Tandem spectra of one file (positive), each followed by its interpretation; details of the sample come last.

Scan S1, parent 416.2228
416.2219  100 C22H35NNaO3S+ precursor
109.1016  15 C8H13+
105.0640  12
185.1136  11 C8H18NaO3+
109.0646  9 C7H9O+
414.2108  9
163.1122  8 C11H15O+
305.1753  8
149.0212  8 C6H6NaO3+
341.1199  7
171.1237  7
173.0956  6 C12H13O+
194.1200  6 C8H20NO2S+
121.1018  5 C9H13+
Annotation?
Ion formula probably C22H35NNaO3S+. Another ion of the same compound would help confirm this. (p = 0.79). RT = 2.9 min

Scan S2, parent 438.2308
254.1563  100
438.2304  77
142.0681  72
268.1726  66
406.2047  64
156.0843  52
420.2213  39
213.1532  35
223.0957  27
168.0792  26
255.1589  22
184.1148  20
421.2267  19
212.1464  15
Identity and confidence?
Mass differences fit H2O to 420.2213, CH4O to 406.2047. No formula scored well. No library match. RT = 3.0 min

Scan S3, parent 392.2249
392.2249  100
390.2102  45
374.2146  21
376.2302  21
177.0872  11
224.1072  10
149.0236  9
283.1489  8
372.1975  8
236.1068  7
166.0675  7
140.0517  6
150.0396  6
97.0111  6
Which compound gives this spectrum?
Mass differences fit H2O to 374.2146. No formula scored well. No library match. RT = 3.1 min

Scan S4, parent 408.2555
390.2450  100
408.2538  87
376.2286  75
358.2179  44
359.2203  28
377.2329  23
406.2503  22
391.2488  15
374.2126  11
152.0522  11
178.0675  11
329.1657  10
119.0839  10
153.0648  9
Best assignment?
Mass differences fit H2O to 390.2450, CH4O to 376.2286. No formula scored well. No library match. RT = 3.1 min

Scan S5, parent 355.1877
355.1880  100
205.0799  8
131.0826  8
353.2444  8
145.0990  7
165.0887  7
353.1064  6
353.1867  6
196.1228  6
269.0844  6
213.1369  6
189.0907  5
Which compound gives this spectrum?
Ion formula probably C20H28NaO4+. RT = 3.2 min

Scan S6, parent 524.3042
378.2458  100 C22H36NO2S+
524.3039  85 C28H46NO6S+ precursor
379.2492  33
346.2193  9 C21H32NOS+
380.2452  6
328.2091  5 C21H30NS+
140.0532  5 C7H10NS+
145.1012  5 C11H13+
119.0875  4
What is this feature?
Ion formula probably C28H46NO6S+. (p = 0.68). RT = 3.2 min

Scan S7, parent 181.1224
181.1219  100 C11H17O2+ precursor
163.1116  19 C11H15O+ loss of H2O
135.1171  14 C10H15+ loss of CH2O2
145.1005  13 C11H13+ loss of 2 H2O
107.0856  9 C8H11+ loss of C3H6O2
152.0601  7
119.0848  6 C9H11+ loss of C2H6O2
91.0530  5
121.1022  5
164.1161  4
139.0788  4
125.0606  4 C7H9O2+ loss of C4H8
135.0807  4 C9H11O+ loss of C2H6O
95.0872  4
What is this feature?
Tentatively Dihydroactinidiolide, CC1(C)CCCC2(C)OC(=O)C=C12 (C11H16O2, [M+H]+). This scan alone may not settle the call. (p = 0.69). RT = 3.3 min.
Ranked candidates for C11H16O2 [M+H]+: 0.69 Dihydroactinidiolide, CC1(C)CCCC2(C)OC(=O)C=C12; 0.06 3,6,6-trimethyl-4,5,7,7a-tetrahydro-1-benzofuran-2-one, CC1=C2CCC(C)(C)CC2OC1=O; 0.04 3,4-dimethyl-1-oxaspiro[4.5]dec-3-en-2-one, CC1=C(C)C2(CCCCC2)OC1=O; 0.21 none of these

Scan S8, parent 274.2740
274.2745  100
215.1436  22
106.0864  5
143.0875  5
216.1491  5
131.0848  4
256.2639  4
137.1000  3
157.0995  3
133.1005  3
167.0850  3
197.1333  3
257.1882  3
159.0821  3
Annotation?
Ion formula probably C16H36NO2+. RT = 3.3 min

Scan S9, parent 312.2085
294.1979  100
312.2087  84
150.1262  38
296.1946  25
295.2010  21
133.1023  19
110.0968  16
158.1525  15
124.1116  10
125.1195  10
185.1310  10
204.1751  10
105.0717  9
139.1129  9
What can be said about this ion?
Mass differences fit H2O to 294.1979. Fragments with one fitting formula: 124.1116 C8H14N+, 110.0968 C7H12N+. No formula scored well. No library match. RT = 3.3 min

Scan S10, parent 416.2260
416.2253  100 C24H34NO3S+ precursor
109.1002  29 C8H13+
145.1014  15 C11H13+
105.0701  15 C8H9+
374.2158  13 C22H32NO2S+ loss of C2H2O
245.1147  12
199.1109  11 C14H15O+
227.1037  10
155.0694  9 C8H11O3+
217.1236  9 C14H17O2+
146.0746  8
141.0577  8 C10H7N+•
159.0800  7 C11H11O+
156.0920  7
Best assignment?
Ion formula probably C24H34NO3S+. This scan alone may not settle the call. (p = 0.76). RT = 3.6 min

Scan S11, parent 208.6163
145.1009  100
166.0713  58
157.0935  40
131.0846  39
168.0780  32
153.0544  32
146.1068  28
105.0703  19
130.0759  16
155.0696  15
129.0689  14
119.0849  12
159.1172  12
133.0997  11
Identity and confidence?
No formula scored well. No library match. RT = 3.6 min

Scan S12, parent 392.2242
374.2139  100 C22H32NO2S+ loss of H2O
375.2171  21
390.2087  16
342.1919  14
178.0690  10 C10H12NS+
152.0526  10 C8H10NS+
220.0786  10 C12H14NOS+
324.1752  10
376.2160  8
203.0779  8
216.0851  8 C13H14NS+
166.0694  8 C9H12NS+
392.2225  7 C22H34NO3S+ precursor
149.0242  7 C8H5O3+
What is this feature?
Ion formula probably C22H34NO3S+. This scan alone may not settle the call. (p = 0.86). RT = 3.7 min

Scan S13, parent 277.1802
275.2004  100
137.0594  36 C8H9O2+
105.0694  25 C8H9+
133.1015  18 C10H13+
131.0857  16 C10H11+
277.1820  14 C17H25O3+ precursor
147.1160  14 C11H15+
119.0853  13 C9H11+
173.1340  12
257.1895  12
117.0708  11 C9H9+
231.1737  10 C16H23O+ loss of CH2O2
145.1018  9 C11H13+
121.1015  9 C9H13+
Identity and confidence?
Composition C17H25O3+; not identified further. (p = 1.00). RT = 4.3 min

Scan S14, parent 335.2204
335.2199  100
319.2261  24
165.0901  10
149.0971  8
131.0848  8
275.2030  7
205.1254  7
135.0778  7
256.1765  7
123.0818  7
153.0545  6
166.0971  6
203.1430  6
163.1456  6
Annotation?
Ion formula probably C18H32NaO4+. This scan alone may not settle the call. RT = 4.3 min

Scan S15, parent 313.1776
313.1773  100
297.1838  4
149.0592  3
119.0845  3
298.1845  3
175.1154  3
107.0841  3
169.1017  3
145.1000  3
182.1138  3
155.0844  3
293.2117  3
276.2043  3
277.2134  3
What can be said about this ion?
Ion formula probably C18H26NaO3+. RT = 4.3 min

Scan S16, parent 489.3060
129.0909  100 C7H13O2+
115.0752  94 C6H11O2+
147.1017  94 C7H15O3+
261.1688  60 C13H25O5+
229.1433  29 C12H21O4+
375.2348  23
243.1589  17 C13H23O4+
116.0785  10
262.1717  8
130.0948  8
148.1063  8
343.2111  6 C18H31O6+
489.3099  5 C25H45O9+ precursor
97.0644  5 C6H9O+
Best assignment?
C25H45O9+; most likely C25H44O9 as [M+H]+. No structure assigned. (p = 0.73). RT = 4.5 min

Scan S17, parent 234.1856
234.1860  100 C15H24NO+ precursor
105.0342  36 C7H5O+
178.1218  8 C11H16NO+ loss of C4H8
122.0589  4 C7H8NO+
106.0361  4
104.0505  3
Which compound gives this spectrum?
Tentatively N,N-dibutylbenzamide, CCCCN(CCCC)C(=O)c1ccccc1 (C15H23NO, [M+H]+). (p = 0.51). RT = 4.5 min.
Ranked candidates for C15H23NO [M+H]+: 0.51 N,N-dibutylbenzamide, CCCCN(CCCC)C(=O)c1ccccc1; 0.49 none of these

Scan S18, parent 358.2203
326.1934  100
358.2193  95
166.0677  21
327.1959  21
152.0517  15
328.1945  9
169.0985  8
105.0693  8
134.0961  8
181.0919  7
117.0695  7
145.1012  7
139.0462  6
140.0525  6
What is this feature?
Mass differences fit CH4O to 326.1934. Fragments with one fitting formula: 145.1012 C11H13+, 134.0961 C9H12N+, 117.0695 C9H9+, 105.0693 C8H9+. Formula candidates: C22H32NOS+ (score 0.26, explains 73%). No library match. RT = 4.6 min

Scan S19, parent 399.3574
296.2948  100 C19H38NO+
297.2980  15
399.3584  11 C23H47N2O3+ precursor
Which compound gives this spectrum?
Likely pendecamaine, CCCCCCCCCCCCCCCC(=O)NCCC[N+](C)(C)CC(=O)[O-] or a close isomer (C23H46N2O3, [M+H]+). Likely class: Carboxylic acids and derivatives. (p = 0.80). RT = 5.0 min.
Ranked candidates for C23H46N2O3 [M+H]+: 0.80 pendecamaine, CCCCCCCCCCCCCCCC(=O)NCCC[N+](C)(C)CC(=O)[O-]; 0.20 none of these

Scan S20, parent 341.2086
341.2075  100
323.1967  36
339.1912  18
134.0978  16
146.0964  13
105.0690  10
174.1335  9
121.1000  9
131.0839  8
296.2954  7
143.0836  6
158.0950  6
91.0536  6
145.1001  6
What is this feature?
Ion formula probably C20H30NaO3+. This scan alone may not settle the call. RT = 5.1 min

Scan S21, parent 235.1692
235.1691  100 C15H23O2+ precursor
179.1058  10 C11H15O2+ loss of C4H8
106.0373  3
163.0835  3
Annotation?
C15H23O2+; most likely C15H22O2 as [M+H]+. No structure assigned. (p = 0.81). RT = 5.3 min

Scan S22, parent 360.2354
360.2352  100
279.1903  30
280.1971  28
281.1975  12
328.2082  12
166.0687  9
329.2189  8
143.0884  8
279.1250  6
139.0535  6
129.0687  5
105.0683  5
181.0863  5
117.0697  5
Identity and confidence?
Ion formula probably C22H34NOS+. RT = 5.4 min

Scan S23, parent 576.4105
576.4095  100 C30H58NO9+ precursor
559.3837  52 C30H55O9+ loss of NH3
279.1924  37
233.1893  34 C16H25O+
319.2246  30
133.0848  18 C6H13O3+
560.3841  14
177.1137  13 C11H15NO+•
447.2619  12
277.2165  11 C18H29O2+
280.1926  10
301.1746  10
321.2381  9
320.2217  9
Which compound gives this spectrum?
Composition C30H58NO9+; not identified further. This scan alone may not settle the call. (p = 0.98). RT = 5.4 min

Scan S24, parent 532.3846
515.3571  100 C28H51O8+ loss of NH3
532.3838  95 C28H54NO8+ precursor
516.3613  34
233.1894  27 C16H25O+
403.2320  23 C20H35O8+
147.0802  17 C10H11O+
277.2149  17 C18H29O2+
121.0640  16 C8H9O+
165.0909  13 C10H13O2+
133.0859  12
404.2374  12
209.1187  10 C15H15N+•
517.3699  8
177.1140  7
Which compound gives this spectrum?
[M+NH4]+ of C28H50O8, probably CC(C)(C)CC(C)(C)c1ccc(OCCOCCOCCOCCOCCOCCOCCO)cc1. (p = 0.75). RT = 5.5 min.
Ranked candidates for C28H50O8 [M+NH4]+: 0.75 CC(C)(C)CC(C)(C)c1ccc(OCCOCCOCCOCCOCCOCCOCCO)cc1; 0.04 CCCCCC(C)(C)c1ccc(OCCOCCOCCOCCOCCOCCOCCO)cc1; 0.21 none of these

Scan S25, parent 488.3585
471.3306  100 C26H47O7+ loss of NH3
359.2056  57 C18H31O7+
488.3577  39 C26H50NO7+ precursor
472.3342  18
133.0862  13
233.1895  13 C16H25O+
121.0644  12 C8H9O+
277.2155  9
360.2083  8
147.0799  6 C10H11O+
165.0899  6 C10H13O2+
473.3355  5
177.1125  5
209.1166  4 C12H17O3+
What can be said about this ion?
[M+NH4]+ of C26H46O7, probably CC(C)(C)CC(C)(C)c1ccc(OCCOCCOCCOCCOCCOCCO)cc1. (p = 0.76). RT = 5.5 min.
Ranked candidates for C26H46O7 [M+NH4]+: 0.76 CC(C)(C)CC(C)(C)c1ccc(OCCOCCOCCOCCOCCOCCO)cc1; 0.24 none of these

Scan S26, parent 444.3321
315.1808  100 C16H27O6+
427.3049  100 C24H43O6+ loss of NH3
428.3091  24
444.3316  17 C24H46NO6+ precursor
316.1836  15
121.0651  12 C8H9O+
165.0912  11 C10H13O2+
233.1898  10 C16H25O+
133.0860  10
277.2156  8
209.1178  7 C12H17O3+
177.1125  5
147.0806  4 C10H11O+
Which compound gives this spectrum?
[M+NH4]+ of C24H42O6, probably CC(C)(C)CC(C)(C)c1ccc(OCCOCCOCCOCCOCCO)cc1. Likely class: Benzene and substituted derivatives. (p = 0.75). RT = 5.5 min.
Ranked candidates for C24H42O6 [M+NH4]+: 0.75 CC(C)(C)CC(C)(C)c1ccc(OCCOCCOCCOCCOCCO)cc1; 0.05 CCCCCC(C)(C)c1ccc(OCCOCCOCCOCCOCCO)cc1; 0.20 none of these

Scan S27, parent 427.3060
315.1795  100 C16H27O6+
316.1840  26
427.3053  25 C24H43O6+ precursor
165.0907  21 C10H13O2+
121.0649  17 C8H9O+
209.1172  13 C12H17O3+
133.0859  12
177.1131  11
277.2159  9 C18H29O2+
233.1898  9 C16H25O+
227.1267  6 C12H19O4+
321.2429  5 C20H33O3+
317.1823  5
278.2177  4
Best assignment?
[M+H]+ of C24H42O6, probably CC(C)(C)CC(C)(C)c1ccc(OCCOCCOCCOCCOCCO)cc1. Likely class: Benzene and substituted derivatives. (p = 0.72). RT = 5.5 min.
Ranked candidates for C24H42O6 [M+H]+: 0.72 CC(C)(C)CC(C)(C)c1ccc(OCCOCCOCCOCCOCCO)cc1; 0.28 none of these

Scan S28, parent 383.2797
271.1544  100 C14H23O5+
121.0647  17 C8H9O+
165.0902  15 C10H13O2+
272.1573  13
209.1172  11 C12H17O3+
133.0860  8
383.2789  8 C22H39O5+ precursor
277.2153  5 C18H29O2+
233.1910  4 C16H25O+
Which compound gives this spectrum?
Tentatively Triton X-45(n=4), CC(C)(C)CC(C)(C)c1ccc(OCCOCCOCCOCCO)cc1 (C22H38O5, [M+H]+). Likely class: Benzene and substituted derivatives. (p = 0.70). RT = 5.5 min.
Ranked candidates for C22H38O5 [M+H]+: 0.70 Triton X-45(n=4), CC(C)(C)CC(C)(C)c1ccc(OCCOCCOCCOCCO)cc1; 0.04 CCCCCC(C)(C)c1ccc(OCCOCCOCCOCCO)cc1; 0.26 none of these

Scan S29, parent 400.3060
271.1547  100 C14H23O5+
383.2787  27 C22H39O5+ loss of NH3
121.0647  11 C8H9O+
227.1279  10 C12H19O4+
272.1575  10
165.0913  8 C10H13O2+
384.2814  4
Annotation?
Tentatively Triton X-45(n=4), CC(C)(C)CC(C)(C)c1ccc(OCCOCCOCCOCCO)cc1 (C22H38O5, [M+NH4]+). (p = 0.68). RT = 5.5 min.
Ranked candidates for C22H38O5 [M+NH4]+: 0.68 Triton X-45(n=4), CC(C)(C)CC(C)(C)c1ccc(OCCOCCOCCOCCO)cc1; 0.03 CCCCCC(C)(C)c1ccc(OCCOCCOCCOCCO)cc1; 0.29 none of these

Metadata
Species: Cyanobacteria
Mass spectrometer: maXis
Project: Cyanobacteria Plate 32 33 34
Keywords: cyanobacterial extracts
MassIVE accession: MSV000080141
